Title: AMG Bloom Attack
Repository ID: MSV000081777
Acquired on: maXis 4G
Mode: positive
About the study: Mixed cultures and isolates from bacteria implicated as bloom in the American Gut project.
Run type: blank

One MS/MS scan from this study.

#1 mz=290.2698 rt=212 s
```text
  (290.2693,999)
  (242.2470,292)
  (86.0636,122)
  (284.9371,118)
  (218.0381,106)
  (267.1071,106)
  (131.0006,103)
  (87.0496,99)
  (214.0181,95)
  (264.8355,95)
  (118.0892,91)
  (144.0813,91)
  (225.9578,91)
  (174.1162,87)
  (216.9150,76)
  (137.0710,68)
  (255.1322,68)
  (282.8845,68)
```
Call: Tentative composition C16H36NO3+. A better scan would help confirm this.
